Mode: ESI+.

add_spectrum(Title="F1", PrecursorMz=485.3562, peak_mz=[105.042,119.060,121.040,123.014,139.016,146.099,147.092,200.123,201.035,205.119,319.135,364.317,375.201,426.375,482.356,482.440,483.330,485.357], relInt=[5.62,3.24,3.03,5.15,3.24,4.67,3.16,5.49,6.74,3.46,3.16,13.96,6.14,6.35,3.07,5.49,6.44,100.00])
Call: Low-mass fragments fit 147.092 C9H11N2+, 119.060 C7H7N2+. RT 6.2 min.

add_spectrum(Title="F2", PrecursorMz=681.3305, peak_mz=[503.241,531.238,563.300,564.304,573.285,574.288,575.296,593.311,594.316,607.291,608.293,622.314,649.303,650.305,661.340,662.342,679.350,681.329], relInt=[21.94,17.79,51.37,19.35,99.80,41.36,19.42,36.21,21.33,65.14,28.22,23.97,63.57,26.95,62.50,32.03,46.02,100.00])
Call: Neutral losses: CH4O to 649.303. RT 6.3 min.

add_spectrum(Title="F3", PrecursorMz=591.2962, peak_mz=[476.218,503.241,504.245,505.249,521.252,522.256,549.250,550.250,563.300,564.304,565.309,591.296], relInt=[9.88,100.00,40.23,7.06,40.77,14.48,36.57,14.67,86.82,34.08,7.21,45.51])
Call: Neutral losses: CO to 563.300, C3H6 to 549.250. RT 6.3 min.

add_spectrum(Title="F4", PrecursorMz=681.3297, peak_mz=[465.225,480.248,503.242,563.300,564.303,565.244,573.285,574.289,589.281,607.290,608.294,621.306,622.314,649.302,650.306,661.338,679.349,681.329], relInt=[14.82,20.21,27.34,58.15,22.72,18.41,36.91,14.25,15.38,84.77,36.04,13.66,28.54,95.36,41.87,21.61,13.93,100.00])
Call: Neutral losses: CH4O to 649.302, C2H4O2 to 621.306. RT 6.3 min.

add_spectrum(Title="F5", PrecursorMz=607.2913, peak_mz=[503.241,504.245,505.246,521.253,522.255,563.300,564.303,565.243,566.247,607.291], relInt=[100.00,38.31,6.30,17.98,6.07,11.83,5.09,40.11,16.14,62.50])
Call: Neutral losses: C3H6 to 565.243, CO2 to 563.300. RT 6.3 min.

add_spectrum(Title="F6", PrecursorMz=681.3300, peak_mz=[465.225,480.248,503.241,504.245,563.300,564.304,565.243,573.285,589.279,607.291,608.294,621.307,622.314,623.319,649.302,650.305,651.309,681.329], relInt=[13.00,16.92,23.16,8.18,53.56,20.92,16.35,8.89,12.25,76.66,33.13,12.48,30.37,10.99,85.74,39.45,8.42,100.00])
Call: Neutral losses: CH4O to 649.302, C2H4O2 to 621.307. RT 6.3 min.

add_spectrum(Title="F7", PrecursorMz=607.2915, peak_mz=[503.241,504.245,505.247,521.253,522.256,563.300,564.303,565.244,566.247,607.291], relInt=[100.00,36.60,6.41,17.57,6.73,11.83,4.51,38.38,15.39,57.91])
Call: Neutral losses: C3H6 to 565.244, CO2 to 563.300. RT 6.4 min.

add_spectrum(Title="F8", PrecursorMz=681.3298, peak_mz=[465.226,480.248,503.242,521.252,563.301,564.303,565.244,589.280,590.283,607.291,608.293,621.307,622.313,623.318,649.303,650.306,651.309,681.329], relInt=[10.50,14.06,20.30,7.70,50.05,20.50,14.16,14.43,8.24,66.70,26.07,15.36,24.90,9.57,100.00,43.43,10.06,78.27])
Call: Neutral losses: CH4O to 649.303, C2H4O2 to 621.307. RT 6.4 min.

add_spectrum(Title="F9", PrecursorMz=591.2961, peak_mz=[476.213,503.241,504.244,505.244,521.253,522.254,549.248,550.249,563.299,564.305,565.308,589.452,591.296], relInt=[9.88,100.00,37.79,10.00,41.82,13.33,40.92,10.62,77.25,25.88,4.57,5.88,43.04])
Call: Neutral losses: CO to 563.299, C3H6 to 549.248. RT 6.4 min.

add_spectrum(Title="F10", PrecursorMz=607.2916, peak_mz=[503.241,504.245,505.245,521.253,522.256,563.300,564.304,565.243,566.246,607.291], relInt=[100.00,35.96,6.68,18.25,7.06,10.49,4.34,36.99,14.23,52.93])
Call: Neutral losses: C3H6 to 565.243, CO2 to 563.300. RT 6.4 min.

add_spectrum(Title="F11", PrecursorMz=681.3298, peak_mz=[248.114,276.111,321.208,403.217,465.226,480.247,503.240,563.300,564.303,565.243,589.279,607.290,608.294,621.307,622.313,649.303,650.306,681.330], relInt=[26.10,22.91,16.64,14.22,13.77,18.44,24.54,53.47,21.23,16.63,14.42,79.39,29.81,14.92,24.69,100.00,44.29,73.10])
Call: Neutral losses: CH4O to 649.303, C2H4O2 to 621.307. RT 6.4 min.

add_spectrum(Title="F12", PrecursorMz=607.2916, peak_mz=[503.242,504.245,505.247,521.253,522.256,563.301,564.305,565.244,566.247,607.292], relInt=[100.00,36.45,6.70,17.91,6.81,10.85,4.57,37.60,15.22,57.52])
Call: Neutral losses: C3H6 to 565.244, CO2 to 563.301. RT 6.4 min.

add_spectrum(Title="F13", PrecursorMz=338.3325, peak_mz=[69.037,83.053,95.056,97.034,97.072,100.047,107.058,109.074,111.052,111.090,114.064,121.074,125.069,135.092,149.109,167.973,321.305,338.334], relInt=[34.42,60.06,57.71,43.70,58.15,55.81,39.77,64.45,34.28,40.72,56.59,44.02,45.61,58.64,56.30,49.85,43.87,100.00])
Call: Neutral losses: NH3 to 321.305. Low-mass fragments fit 135.092 C8H11N2+. RT 6.5 min.

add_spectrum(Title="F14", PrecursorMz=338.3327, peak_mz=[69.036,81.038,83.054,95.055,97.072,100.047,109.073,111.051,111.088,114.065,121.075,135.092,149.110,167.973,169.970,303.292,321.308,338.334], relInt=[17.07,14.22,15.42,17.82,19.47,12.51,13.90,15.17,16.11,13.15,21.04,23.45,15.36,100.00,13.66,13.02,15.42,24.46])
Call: Low-mass fragments fit 135.092 C8H11N2+. RT 6.6 min.

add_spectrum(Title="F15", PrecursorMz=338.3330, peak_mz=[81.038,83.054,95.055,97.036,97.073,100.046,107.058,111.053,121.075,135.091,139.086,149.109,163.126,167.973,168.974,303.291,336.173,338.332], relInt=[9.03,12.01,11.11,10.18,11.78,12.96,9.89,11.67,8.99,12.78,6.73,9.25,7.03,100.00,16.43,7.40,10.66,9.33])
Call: Low-mass fragments fit 135.091 C8H11N2+. RT 6.6 min.

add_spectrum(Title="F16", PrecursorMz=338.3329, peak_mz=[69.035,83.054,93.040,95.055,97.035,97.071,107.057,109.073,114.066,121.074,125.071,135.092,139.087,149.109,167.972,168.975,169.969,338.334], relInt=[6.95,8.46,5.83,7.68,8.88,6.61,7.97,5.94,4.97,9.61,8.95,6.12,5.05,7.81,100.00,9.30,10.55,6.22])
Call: Low-mass fragments fit 125.071 C6H9N2O+. RT 6.7 min.

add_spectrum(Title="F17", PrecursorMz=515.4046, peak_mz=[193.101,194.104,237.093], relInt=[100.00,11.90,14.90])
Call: Candidate ion formulas, none certain: C28H55N2O6+ (73% of fragment height). RT 6.7 min.

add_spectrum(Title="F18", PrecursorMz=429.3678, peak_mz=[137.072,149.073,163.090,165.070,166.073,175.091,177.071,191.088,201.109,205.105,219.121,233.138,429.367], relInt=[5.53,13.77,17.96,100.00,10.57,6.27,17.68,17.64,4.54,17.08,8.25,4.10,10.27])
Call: Candidate ion formulas, none certain: C24H49N2O4+ (28% of fragment height). RT 6.8 min.

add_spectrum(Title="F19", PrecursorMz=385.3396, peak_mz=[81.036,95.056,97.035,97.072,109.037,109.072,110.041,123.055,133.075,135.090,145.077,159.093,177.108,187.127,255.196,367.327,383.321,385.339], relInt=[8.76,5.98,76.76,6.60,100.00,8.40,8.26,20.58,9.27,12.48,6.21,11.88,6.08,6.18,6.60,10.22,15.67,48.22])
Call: Low-mass fragments fit 133.075 C8H9N2+, 123.055 C6H7N2O+. RT 7.0 min.

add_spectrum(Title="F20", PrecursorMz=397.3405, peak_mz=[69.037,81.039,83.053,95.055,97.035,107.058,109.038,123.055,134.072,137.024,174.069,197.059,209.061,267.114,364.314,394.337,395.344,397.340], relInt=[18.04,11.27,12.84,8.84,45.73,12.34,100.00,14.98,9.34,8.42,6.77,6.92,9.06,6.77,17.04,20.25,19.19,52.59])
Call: Low-mass fragments fit 123.055 C6H7N2O+. RT 7.1 min.

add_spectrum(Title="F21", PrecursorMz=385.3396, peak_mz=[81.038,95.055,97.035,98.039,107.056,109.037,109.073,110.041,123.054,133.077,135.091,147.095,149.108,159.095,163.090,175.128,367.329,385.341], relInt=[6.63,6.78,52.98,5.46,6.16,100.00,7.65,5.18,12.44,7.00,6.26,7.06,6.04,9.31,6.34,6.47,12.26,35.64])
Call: Neutral losses: H2O to 367.329. Low-mass fragments fit 135.091 C8H11N2+. RT 7.1 min.

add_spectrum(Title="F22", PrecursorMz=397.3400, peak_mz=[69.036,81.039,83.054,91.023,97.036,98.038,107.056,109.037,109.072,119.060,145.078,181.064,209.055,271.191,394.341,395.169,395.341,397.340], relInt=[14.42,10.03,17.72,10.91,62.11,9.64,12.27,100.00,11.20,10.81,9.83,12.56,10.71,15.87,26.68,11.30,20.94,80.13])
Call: Low-mass fragments fit 119.060 C7H7N2+. RT 7.1 min.

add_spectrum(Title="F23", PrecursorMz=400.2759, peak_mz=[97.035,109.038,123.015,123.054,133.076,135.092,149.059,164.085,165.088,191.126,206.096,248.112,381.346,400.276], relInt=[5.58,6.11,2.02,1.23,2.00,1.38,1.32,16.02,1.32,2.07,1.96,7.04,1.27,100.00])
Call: Low-mass fragments fit 135.092 C8H11N2+, 133.076 C8H9N2+. RT 7.4 min.

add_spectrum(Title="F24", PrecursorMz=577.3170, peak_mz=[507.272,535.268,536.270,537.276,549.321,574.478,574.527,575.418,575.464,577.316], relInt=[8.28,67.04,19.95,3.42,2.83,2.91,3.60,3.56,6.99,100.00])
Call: Neutral losses: C3H6 to 535.268. Candidate ion formulas, none certain: C35H45O7+ (38% of fragment height). RT 7.6 min.

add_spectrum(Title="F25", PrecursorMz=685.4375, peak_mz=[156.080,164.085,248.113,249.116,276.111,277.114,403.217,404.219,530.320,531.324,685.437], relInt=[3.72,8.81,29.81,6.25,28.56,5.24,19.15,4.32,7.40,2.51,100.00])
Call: Tentative composition C42H63NaO4P+. Another ion of the same compound would help confirm this. RT 8.0 min.

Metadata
Organism or sample type: Moorena bouillonii
Instrument: impact HD
This injection: latitude and longitude as deposited: 15.16 N, 145.76 E; extract: dichloromethane-methanol (2:1); shrimp association: shrimp; setting: Saipan; material: cyanobacterial biomass
Dataset: Moorena bouillonii extracts
